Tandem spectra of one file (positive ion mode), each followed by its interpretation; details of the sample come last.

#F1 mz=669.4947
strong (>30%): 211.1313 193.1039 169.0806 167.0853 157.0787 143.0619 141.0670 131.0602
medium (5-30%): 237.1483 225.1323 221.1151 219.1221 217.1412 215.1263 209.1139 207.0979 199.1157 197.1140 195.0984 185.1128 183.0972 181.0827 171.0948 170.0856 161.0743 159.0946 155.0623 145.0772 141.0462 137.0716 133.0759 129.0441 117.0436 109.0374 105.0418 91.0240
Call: Low-mass fragments fit 133.0759 C8H9N2+, 131.0602 C8H7N2+. No confident formula. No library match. Retention 4.0 min.

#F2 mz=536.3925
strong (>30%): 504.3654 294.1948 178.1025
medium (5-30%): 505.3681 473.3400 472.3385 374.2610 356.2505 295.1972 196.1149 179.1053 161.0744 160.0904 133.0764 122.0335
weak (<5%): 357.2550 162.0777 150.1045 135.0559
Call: Neutral losses: CH4O to 504.3654. Low-mass fragments fit 133.0764 C8H9N2+. No confident formula. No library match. Retention 4.3 min.

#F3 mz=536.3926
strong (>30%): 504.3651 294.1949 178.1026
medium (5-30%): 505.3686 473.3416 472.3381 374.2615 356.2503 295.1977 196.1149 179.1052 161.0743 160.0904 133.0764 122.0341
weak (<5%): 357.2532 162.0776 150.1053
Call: Neutral losses: CH4O to 504.3651. Low-mass fragments fit 133.0764 C8H9N2+. No confident formula. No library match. Retention 4.3 min.

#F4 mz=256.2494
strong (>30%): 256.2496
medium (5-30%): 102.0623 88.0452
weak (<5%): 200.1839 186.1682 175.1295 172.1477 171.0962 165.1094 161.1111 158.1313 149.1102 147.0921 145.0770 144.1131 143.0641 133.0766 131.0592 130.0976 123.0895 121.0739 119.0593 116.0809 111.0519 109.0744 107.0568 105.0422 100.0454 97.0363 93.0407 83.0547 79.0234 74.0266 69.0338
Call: No confident formula. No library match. Retention 4.2 min.

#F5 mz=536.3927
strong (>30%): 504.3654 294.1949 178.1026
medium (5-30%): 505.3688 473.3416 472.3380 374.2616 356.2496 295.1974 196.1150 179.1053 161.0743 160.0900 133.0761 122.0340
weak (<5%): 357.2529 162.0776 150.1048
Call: Neutral losses: CH4O to 504.3654. Low-mass fragments fit 133.0761 C8H9N2+. No confident formula. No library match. Retention 4.4 min.

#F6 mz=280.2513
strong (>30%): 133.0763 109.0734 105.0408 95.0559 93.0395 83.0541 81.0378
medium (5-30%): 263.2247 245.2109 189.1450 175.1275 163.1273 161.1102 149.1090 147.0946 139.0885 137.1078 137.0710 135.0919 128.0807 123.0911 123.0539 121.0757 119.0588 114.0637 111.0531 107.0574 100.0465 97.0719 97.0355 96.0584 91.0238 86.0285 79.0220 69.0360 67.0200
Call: Neutral losses: NH3 to 263.2247. Low-mass fragments fit 137.1078 C8H13N2+, 135.0919 C8H11N2+. No confident formula. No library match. Retention 3.9 min.

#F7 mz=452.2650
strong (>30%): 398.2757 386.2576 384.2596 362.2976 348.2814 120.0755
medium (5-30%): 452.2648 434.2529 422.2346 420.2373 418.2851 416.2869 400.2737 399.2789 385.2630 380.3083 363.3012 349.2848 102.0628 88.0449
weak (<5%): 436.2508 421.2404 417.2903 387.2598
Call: Neutral losses: CH4O to 420.2373, HCl to 416.2869. No confident formula. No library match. Retention 4.0 min.

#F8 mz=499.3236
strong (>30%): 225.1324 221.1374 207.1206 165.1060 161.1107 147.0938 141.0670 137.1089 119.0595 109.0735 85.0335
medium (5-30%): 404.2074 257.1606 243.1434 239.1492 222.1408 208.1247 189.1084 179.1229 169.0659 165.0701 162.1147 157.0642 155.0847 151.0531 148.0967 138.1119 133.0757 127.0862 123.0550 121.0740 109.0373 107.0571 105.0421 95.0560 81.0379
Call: Low-mass fragments fit 133.0757 C8H9N2+, 127.0862 C6H11N2O+, 123.0550 C6H7N2O+. No confident formula. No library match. Retention 4.2 min.

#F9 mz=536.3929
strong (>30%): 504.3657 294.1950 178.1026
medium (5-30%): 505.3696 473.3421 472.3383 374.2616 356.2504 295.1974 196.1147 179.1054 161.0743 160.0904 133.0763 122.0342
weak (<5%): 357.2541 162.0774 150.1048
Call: Neutral losses: CH4O to 504.3657. Low-mass fragments fit 133.0763 C8H9N2+. No confident formula. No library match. Retention 4.3 min.

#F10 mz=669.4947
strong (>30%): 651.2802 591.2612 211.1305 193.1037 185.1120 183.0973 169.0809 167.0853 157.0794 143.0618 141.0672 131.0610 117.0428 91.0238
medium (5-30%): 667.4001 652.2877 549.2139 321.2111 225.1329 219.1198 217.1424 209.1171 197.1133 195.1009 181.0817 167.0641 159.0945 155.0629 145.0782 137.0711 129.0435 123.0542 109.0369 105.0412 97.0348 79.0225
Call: Low-mass fragments fit 137.0711 C7H9N2O+, 131.0610 C8H7N2+. No confident formula. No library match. Retention 4.0 min.

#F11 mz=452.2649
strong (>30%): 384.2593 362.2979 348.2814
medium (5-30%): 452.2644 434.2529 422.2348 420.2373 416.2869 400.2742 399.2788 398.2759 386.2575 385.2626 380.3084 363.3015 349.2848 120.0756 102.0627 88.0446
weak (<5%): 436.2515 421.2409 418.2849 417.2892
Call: Neutral losses: CH4O to 420.2373, HCl to 416.2869. No confident formula. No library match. Retention 4.0 min.

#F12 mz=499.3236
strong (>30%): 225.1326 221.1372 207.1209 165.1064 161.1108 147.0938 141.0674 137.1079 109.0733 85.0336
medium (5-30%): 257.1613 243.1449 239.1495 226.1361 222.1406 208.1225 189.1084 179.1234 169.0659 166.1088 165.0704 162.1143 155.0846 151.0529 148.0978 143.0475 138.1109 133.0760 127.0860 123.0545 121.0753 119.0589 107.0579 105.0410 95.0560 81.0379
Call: Low-mass fragments fit 165.0704 C13H9+, 137.1079 C8H13N2+, 133.0760 C8H9N2+. No confident formula. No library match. Retention 4.2 min.

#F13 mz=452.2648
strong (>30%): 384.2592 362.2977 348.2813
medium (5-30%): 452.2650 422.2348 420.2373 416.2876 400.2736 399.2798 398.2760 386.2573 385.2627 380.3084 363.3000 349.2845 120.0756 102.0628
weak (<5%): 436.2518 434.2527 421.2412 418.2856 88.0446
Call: Neutral losses: CH4O to 420.2373, HCl to 416.2876. No confident formula. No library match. Retention 4.0 min.

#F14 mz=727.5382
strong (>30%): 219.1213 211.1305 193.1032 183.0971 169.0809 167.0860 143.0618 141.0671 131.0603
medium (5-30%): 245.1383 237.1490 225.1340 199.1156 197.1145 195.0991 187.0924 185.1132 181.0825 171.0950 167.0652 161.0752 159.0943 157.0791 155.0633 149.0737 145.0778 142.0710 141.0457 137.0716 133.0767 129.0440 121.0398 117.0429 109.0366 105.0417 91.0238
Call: Low-mass fragments fit 167.0860 C13H11+, 131.0603 C8H7N2+. No confident formula. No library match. Retention 4.1 min.

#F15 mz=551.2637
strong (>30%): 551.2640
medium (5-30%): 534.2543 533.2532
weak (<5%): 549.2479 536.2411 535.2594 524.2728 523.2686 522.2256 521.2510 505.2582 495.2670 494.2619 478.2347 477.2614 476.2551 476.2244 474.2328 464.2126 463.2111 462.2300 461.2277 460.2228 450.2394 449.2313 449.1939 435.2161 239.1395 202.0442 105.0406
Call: Neutral losses: H2O to 533.2532, CO to 523.2686. No confident formula. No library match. Retention 4.2 min.

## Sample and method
Sample origin: Moorena bouillonii
Mass spectrometer: impact HD
Run details: setting: Guam; material: cyanobacterial biomass; latitude and longitude as deposited: 13.60 N, 144.84 E; shrimp association: shrimp; extract: dichloromethane-methanol (2:1)
Study: Moorena bouillonii extracts
Repository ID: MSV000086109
